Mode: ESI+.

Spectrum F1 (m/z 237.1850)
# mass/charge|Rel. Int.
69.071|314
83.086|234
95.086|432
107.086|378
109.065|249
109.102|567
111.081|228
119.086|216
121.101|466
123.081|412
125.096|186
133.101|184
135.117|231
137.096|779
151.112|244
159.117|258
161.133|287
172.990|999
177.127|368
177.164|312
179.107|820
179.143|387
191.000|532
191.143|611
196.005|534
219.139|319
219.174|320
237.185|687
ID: C15H25O2+; most likely C15H24O2 as [M+H]+. No structure assigned. tR 10.0 min.
Peaks: 237.185 precursor; 219.174 C15H23O+ loss of H2O; 191.143 C13H19O+ loss of C2H6O; 179.143 C12H19O+ loss of C3H6O; 179.107 C11H15O2+ loss of C4H10; 177.164 C13H21+ loss of C2H4O2; 177.127 C12H17O+ loss of C3H8O; 161.133 C12H17+ loss of C3H8O2; 159.117 C12H15+ loss of C3H10O2; 151.112 C10H15O+ loss of C5H10O; 119.086 C9H11+; 111.081 C7H11O+; 109.102 C8H13+; 109.065 C7H9O+; 107.086 C8H11+; 95.086 C7H11+; 83.086 C6H11+; 69.071 C5H9+

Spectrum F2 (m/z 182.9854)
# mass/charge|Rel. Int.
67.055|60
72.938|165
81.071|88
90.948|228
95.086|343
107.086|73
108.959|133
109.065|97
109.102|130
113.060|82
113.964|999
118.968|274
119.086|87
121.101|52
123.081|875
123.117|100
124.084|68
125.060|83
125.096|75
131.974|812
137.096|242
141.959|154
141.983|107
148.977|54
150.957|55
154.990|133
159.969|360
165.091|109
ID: Reads as inorganic or metal-containing ion. tR 10.1 min.

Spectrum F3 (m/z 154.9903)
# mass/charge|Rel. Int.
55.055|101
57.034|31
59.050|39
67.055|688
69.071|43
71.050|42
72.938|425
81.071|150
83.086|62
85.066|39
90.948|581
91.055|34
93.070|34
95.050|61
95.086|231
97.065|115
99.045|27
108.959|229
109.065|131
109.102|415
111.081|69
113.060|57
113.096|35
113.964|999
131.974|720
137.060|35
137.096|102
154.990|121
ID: Likely iron adduct ion: FeC4H7N2O+. tR 10.3 min.

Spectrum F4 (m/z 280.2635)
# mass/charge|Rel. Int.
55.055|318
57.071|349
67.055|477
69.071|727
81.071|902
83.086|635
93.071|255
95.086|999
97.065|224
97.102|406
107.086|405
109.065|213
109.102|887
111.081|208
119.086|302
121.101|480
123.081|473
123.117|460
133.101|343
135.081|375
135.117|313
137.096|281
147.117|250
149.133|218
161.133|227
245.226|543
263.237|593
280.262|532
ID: Tentatively the lipid FA 18:2 amide (C18H33NO, [M+H]+). tR 10.0 min.
Peaks: 280.262 precursor; 263.237 C18H31O+ loss of NH3; 245.226 C18H29+ loss of H2O + NH3; 149.133 C11H17+; 147.117 C11H15+; 135.081 C9H11O+; 119.086 C9H11+; 111.081 C7H11O+; 109.102 C8H13+; 109.065 C7H9O+; 107.086 C8H11+; 97.102 C7H13+; 97.065 C6H9O+; 95.086 C7H11+; 93.071 C7H9+; 83.086 C6H11+; 81.071 C6H9+; 69.071 C5H9+; 67.055 C5H7+; 57.071 C4H9+; 55.055 C4H7+

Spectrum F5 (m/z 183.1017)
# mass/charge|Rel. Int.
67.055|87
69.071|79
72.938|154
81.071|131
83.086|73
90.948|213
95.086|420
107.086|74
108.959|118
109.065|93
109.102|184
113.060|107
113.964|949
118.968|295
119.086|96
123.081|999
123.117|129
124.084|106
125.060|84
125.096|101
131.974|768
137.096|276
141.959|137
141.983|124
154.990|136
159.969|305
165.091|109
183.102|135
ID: C10H15O3+; most likely C10H14O3 as [M+H]+. No structure assigned. Some main peaks are unassigned, so the spectrum may be mixed. tR 10.3 min.

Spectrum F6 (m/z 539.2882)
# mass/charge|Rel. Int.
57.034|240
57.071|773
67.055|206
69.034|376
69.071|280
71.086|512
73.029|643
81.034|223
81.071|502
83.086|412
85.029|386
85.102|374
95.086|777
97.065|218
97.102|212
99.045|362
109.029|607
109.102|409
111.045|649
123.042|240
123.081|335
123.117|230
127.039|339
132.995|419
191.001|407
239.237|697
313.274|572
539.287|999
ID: Tentative composition C25H47O10S+. Another ion of the same compound would help confirm this. tR 10.2 min.
Peaks: 539.287 precursor; 313.274 C19H37O3+; 239.237 C16H31O+; 191.001 C6H7O5S+; 132.995 C4H5O3S+; 127.039 C6H7O3+; 111.045 C6H7O2+; 109.102 C8H13+; 109.029 C6H5O2+; 99.045 C5H7O2+; 97.102 C7H13+; 97.065 C6H9O+; 95.086 C7H11+; 85.102 C6H13+; 85.029 C4H5O2+; 83.086 C6H11+; 81.071 C6H9+; 81.034 C5H5O+; 73.029 C3H5O2+; 71.086 C5H11+; 69.071 C5H9+; 69.034 C4H5O+; 67.055 C5H7+; 57.071 C4H9+; 57.034 C3H5O+

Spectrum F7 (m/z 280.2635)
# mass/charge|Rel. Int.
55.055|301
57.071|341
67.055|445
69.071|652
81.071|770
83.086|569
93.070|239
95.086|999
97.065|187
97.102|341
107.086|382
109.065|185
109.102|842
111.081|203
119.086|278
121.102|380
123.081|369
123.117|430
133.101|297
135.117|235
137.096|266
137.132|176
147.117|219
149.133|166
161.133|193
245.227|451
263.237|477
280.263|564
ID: Tentatively the lipid FA 18:2 amide (C18H33NO, [M+H]+). tR 10.2 min.
Peaks: 280.263 precursor; 263.237 C18H31O+ loss of NH3; 245.227 C18H29+ loss of H2O + NH3; 149.133 C11H17+; 147.117 C11H15+; 137.132 C10H17+; 119.086 C9H11+; 111.081 C7H11O+; 109.102 C8H13+; 109.065 C7H9O+; 107.086 C8H11+; 97.102 C7H13+; 97.065 C6H9O+; 95.086 C7H11+; 93.070 C7H9+; 83.086 C6H11+; 81.071 C6H9+; 69.071 C5H9+; 67.055 C5H7+; 57.071 C4H9+; 55.055 C4H7+

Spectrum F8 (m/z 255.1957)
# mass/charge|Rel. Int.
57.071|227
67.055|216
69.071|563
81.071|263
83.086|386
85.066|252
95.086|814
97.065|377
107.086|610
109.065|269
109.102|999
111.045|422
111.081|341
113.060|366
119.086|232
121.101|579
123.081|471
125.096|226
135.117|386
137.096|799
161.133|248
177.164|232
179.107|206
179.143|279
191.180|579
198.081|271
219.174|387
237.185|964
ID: C15H27O3+; most likely C15H26O3 as [M+H]+. No structure assigned. tR 10.0 min.
Peaks: 237.185 C15H25O2+ loss of H2O; 219.174 C15H23O+ loss of 2 H2O; 191.180 C14H23+ loss of CH2O2 + H2O; 179.143 C12H19O+ loss of C3H8O2; 177.164 C13H21+ loss of C2H6O3; 161.133 C12H17+ loss of C3H10O3; 119.086 C9H11+; 113.060 C6H9O2+; 111.081 C7H11O+; 111.045 C6H7O2+; 109.102 C8H13+; 109.065 C7H9O+; 107.086 C8H11+; 97.065 C6H9O+; 95.086 C7H11+; 85.066 C5H9O+; 83.086 C6H11+; 81.071 C6H9+; 69.071 C5H9+; 67.055 C5H7+; 57.071 C4H9+

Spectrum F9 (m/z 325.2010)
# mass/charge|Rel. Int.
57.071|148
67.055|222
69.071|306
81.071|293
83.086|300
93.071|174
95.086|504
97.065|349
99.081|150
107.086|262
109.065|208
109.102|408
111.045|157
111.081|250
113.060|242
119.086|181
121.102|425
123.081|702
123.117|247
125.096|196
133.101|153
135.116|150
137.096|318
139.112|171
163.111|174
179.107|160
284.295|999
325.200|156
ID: C18H29O5+; most likely C18H28O5 as [M+H]+. No structure assigned. A better scan would help confirm this. tR 10.0 min.
Peaks: 325.200 precursor; 179.107 C11H15O2+; 163.111 C11H15O+; 139.112 C9H15O+; 119.086 C9H11+; 113.060 C6H9O2+; 111.081 C7H11O+; 111.045 C6H7O2+; 109.102 C8H13+; 109.065 C7H9O+; 107.086 C8H11+; 99.081 C6H11O+; 97.065 C6H9O+; 95.086 C7H11+; 93.071 C7H9+; 83.086 C6H11+; 81.071 C6H9+; 69.071 C5H9+; 67.055 C5H7+; 57.071 C4H9+

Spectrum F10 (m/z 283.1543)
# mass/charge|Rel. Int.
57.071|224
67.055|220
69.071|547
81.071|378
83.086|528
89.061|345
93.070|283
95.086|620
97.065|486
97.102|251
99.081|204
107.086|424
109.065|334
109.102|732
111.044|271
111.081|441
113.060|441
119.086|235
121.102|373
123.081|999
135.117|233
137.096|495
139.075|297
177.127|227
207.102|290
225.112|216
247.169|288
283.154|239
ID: C15H23O5+; most likely C15H22O5 as [M+H]+. No structure assigned. tR 10.2 min.
Peaks: 283.154 precursor; 225.112 C12H17O4+ loss of C3H6O; 207.102 C12H15O3+ loss of C3H8O2; 177.127 C12H17O+; 139.075 C8H11O2+; 119.086 C9H11+; 113.060 C6H9O2+; 111.081 C7H11O+; 111.044 C6H7O2+; 109.102 C8H13+; 109.065 C7H9O+; 107.086 C8H11+; 99.081 C6H11O+; 97.102 C7H13+; 97.065 C6H9O+; 95.086 C7H11+; 93.070 C7H9+; 89.061 C4H9O2+; 83.086 C6H11+; 81.071 C6H9+; 69.071 C5H9+; 67.055 C5H7+; 57.071 C4H9+

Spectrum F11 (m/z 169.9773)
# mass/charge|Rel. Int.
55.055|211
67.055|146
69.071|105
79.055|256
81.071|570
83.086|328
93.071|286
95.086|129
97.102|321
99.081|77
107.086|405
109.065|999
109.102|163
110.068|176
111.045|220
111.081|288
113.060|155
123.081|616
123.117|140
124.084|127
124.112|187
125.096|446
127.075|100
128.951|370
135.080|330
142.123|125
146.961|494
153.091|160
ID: Reads as inorganic or metal-containing ion. A better scan would help confirm this. tR 10.0 min.

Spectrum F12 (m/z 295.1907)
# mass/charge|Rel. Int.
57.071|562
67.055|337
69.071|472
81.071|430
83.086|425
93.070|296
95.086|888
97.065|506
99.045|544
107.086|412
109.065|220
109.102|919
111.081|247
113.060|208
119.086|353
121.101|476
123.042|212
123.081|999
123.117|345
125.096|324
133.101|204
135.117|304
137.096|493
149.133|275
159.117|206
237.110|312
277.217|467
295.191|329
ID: C17H27O4+; most likely C17H26O4 as [M+H]+. No structure assigned. tR 10.3 min.
Peaks: 295.191 precursor; 159.117 C12H15+; 149.133 C11H17+; 119.086 C9H11+; 113.060 C6H9O2+; 111.081 C7H11O+; 109.102 C8H13+; 109.065 C7H9O+; 107.086 C8H11+; 99.045 C5H7O2+; 97.065 C6H9O+; 95.086 C7H11+; 93.070 C7H9+; 83.086 C6H11+; 81.071 C6H9+; 69.071 C5H9+; 67.055 C5H7+; 57.071 C4H9+

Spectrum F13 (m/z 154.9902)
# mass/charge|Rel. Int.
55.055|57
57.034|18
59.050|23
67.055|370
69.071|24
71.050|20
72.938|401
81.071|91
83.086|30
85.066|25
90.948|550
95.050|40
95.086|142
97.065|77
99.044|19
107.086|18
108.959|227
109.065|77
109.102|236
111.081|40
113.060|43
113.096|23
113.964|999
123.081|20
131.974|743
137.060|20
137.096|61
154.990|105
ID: Likely iron adduct ion: FeC4H7N2O+. tR 10.0 min.

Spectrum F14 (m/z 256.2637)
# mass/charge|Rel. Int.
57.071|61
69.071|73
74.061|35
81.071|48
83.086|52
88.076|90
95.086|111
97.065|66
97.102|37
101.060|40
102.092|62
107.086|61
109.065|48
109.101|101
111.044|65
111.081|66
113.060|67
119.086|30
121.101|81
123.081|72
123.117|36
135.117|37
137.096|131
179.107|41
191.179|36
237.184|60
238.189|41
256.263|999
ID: C16H34NO+; most likely C16H33NO as [M+H]+. No structure assigned. tR 10.0 min.
Chance of each structure for C16H33NO [M+H]+: Palmitamide, CCCCCCCCCCCCCCCC(N)=O: 0.10; not listed: 0.90
Peaks: 256.263 precursor; 111.081 C7H11O+; 109.101 C8H13+; 107.086 C8H11+; 102.092 C5H12NO+; 97.102 C7H13+; 97.065 C6H9O+; 95.086 C7H11+; 88.076 C4H10NO+; 83.086 C6H11+; 81.071 C6H9+; 74.061 C3H8NO+; 69.071 C5H9+; 57.071 C4H9+

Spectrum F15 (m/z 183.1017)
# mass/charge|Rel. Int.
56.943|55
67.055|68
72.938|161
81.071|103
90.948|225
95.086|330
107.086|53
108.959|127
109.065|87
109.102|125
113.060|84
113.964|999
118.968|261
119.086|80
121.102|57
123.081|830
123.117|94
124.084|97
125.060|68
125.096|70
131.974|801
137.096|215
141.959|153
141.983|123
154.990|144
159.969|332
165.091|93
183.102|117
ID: C10H15O3+; most likely C10H14O3 as [M+H]+. No structure assigned. Some main peaks are unassigned, so the spectrum may be mixed. tR 10.1 min.

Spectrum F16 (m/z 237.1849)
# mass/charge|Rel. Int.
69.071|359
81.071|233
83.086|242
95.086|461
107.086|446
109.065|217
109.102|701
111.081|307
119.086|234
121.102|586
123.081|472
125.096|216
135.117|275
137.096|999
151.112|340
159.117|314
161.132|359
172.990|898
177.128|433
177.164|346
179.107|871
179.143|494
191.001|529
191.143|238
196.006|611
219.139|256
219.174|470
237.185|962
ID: C15H25O2+; most likely C15H24O2 as [M+H]+. No structure assigned. tR 10.2 min.
Peaks: 237.185 precursor; 219.174 C15H23O+ loss of H2O; 191.143 C13H19O+ loss of C2H6O; 179.143 C12H19O+ loss of C3H6O; 179.107 C11H15O2+ loss of C4H10; 177.164 C13H21+ loss of C2H4O2; 177.128 C12H17O+ loss of C3H8O; 161.132 C12H17+ loss of C3H8O2; 159.117 C12H15+ loss of C3H10O2; 151.112 C10H15O+ loss of C5H10O; 119.086 C9H11+; 111.081 C7H11O+; 109.102 C8H13+; 109.065 C7H9O+; 107.086 C8H11+; 95.086 C7H11+; 83.086 C6H11+; 81.071 C6H9+; 69.071 C5H9+

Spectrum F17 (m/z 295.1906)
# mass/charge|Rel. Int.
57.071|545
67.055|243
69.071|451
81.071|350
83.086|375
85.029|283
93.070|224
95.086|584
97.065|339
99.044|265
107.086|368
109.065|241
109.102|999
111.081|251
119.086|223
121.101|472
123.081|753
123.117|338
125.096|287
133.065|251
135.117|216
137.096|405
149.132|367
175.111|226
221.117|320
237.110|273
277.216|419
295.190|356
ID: C17H27O4+; most likely C17H26O4 as [M+H]+. No structure assigned. tR 9.9 min.
Peaks: 295.190 precursor; 221.117 C13H17O3+ loss of C4H10O; 175.111 C12H15O+; 149.132 C11H17+; 133.065 C9H9O+; 119.086 C9H11+; 111.081 C7H11O+; 109.102 C8H13+; 109.065 C7H9O+; 107.086 C8H11+; 99.044 C5H7O2+; 97.065 C6H9O+; 95.086 C7H11+; 93.070 C7H9+; 85.029 C4H5O2+; 83.086 C6H11+; 81.071 C6H9+; 69.071 C5H9+; 67.055 C5H7+; 57.071 C4H9+

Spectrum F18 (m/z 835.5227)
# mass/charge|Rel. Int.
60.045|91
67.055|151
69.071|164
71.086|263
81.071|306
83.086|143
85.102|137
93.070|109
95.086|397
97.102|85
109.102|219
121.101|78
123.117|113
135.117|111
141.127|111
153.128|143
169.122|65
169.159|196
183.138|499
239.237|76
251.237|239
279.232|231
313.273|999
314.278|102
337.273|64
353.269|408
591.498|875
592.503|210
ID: Tentative composition C41H80NaO13S+. Another ion of the same compound would help confirm this. tR 10.2 min.
Peaks: 313.273 C19H37O3+; 251.237 C17H31O+; 239.237 C16H31O+; 183.138 C11H19O2+; 169.159 C11H21O+; 169.122 C10H17O2+; 153.128 C10H17O+; 141.127 C9H17O+; 109.102 C8H13+; 97.102 C7H13+; 95.086 C7H11+; 93.070 C7H9+; 85.102 C6H13+; 83.086 C6H11+; 81.071 C6H9+; 71.086 C5H11+; 69.071 C5H9+; 67.055 C5H7+

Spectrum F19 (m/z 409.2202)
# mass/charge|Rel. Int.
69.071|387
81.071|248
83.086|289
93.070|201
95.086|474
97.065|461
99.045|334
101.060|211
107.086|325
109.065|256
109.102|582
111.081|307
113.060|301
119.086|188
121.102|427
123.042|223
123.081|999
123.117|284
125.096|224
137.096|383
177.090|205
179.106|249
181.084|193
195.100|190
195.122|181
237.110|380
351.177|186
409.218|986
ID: Tentative composition C20H34NaO7+. Another ion of the same compound would help confirm this. tR 10.2 min.
Peaks: 409.218 precursor; 237.110 C11H18NaO4+; 195.122 C8H19O5+; 195.100 C9H16NaO3+; 181.084 C8H14NaO3+; 179.106 C9H16NaO2+; 177.090 C9H14NaO2+; 123.042 C5H8NaO2+; 119.086 C9H11+; 113.060 C6H9O2+; 111.081 C7H11O+; 109.102 C8H13+; 109.065 C7H9O+; 107.086 C8H11+; 101.060 C5H9O2+; 99.045 C5H7O2+; 97.065 C6H9O+; 95.086 C7H11+; 93.070 C7H9+; 83.086 C6H11+; 81.071 C6H9+; 69.071 C5H9+

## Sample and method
Source given for the study: environmental samples
Sample: method: laboratory 12; material: algae extract; extract: PPL solid-phase extraction
Dataset: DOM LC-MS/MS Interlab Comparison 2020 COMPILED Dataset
